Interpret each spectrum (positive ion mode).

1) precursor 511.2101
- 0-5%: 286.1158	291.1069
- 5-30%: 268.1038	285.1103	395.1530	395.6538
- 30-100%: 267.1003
Ion formula probably C30H32NaO6+. Elutes at 397 s.
Peak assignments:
285.1103 C15H18NaO4+
267.1003 C15H16NaO3+

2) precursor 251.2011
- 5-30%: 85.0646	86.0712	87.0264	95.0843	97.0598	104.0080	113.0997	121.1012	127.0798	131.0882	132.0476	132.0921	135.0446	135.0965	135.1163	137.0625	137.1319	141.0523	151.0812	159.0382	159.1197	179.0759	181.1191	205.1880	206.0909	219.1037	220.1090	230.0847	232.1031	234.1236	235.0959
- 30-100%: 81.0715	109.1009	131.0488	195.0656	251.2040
Low-mass fragments fit 121.1012 C9H13+, 109.1009 C8H13+, 85.0646 C5H9O+. Elutes at 406 s.

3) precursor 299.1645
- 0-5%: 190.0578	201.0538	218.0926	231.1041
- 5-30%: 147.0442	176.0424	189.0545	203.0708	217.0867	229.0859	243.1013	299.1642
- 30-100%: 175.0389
[M+H]+ of C19H22O3; a weak lead is 8-geranylumbelliferone, CC(C)=CCCC(C)=CCc1c(O)ccc2ccc(=O)oc12 or something close to it. Likely class: Prenol lipids. Elutes at 413 s.
Ranked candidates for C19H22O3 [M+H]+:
ostruthin, CC(C)=CCCC(C)=CCc1cc2ccc(=O)oc2cc1O (0.27)
8-geranylumbelliferone, CC(C)=CCCC(C)=CCc1c(O)ccc2ccc(=O)oc12 (0.20)
none of these (0.53)
Peak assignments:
299.1642 C19H23O3+ precursor
243.1013 C15H15O3+ (loss of C4H8)
229.0859 C14H13O3+ (loss of C5H10)
217.0867 C13H13O3+ (loss of C6H10)
203.0708 C12H11O3+ (loss of C7H12)
189.0545 C11H9O3+
175.0389 C10H7O3+
147.0442 C9H7O2+

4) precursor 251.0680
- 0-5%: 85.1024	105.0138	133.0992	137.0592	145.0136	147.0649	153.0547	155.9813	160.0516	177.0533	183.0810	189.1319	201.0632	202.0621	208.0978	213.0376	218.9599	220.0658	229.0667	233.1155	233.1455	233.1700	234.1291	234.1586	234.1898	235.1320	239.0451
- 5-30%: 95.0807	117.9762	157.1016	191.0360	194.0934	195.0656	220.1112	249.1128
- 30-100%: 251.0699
Low-mass fragments fit 153.0547 C8H9O3+, 145.0136 C5H5O5+. Elutes at 414 s.

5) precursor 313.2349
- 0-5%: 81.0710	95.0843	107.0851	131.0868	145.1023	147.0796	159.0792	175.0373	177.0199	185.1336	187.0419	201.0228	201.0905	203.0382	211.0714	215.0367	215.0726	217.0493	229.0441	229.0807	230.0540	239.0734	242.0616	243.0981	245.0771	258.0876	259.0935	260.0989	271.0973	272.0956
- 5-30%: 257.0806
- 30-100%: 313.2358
Ion formula probably C16H34NaO4+. This ion alone may not settle the call. Elutes at 416 s.

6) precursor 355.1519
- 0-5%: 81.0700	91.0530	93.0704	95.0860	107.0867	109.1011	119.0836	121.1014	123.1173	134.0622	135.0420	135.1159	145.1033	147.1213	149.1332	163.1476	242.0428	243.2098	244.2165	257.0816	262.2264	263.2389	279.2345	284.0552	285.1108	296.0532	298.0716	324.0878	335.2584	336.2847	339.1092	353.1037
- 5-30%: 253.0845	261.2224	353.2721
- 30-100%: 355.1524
Ion formula probably C19H24NaO5+. Elutes at 417 s.

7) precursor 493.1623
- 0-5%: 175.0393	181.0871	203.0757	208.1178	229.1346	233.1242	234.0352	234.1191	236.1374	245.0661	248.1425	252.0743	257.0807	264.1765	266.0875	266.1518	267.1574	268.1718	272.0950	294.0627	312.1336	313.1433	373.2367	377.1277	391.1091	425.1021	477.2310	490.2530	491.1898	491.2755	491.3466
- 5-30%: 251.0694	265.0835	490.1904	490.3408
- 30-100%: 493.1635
Ion formula probably C29H26NaO6+. A better scan would help confirm this. Elutes at 418 s.

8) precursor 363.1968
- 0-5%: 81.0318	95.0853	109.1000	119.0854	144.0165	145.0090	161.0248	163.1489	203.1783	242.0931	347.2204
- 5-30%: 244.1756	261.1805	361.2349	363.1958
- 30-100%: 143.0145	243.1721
Ion formula probably C19H32NaO3S+. Elutes at 422 s.
Peak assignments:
363.1958 C19H32NaO3S+ precursor
243.1721 C15H24NaO+
163.1489 C12H19+
143.0145 C4H8NaO2S+

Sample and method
Species: Citrus sinensis
Acquired on: maXis 4G
Preparation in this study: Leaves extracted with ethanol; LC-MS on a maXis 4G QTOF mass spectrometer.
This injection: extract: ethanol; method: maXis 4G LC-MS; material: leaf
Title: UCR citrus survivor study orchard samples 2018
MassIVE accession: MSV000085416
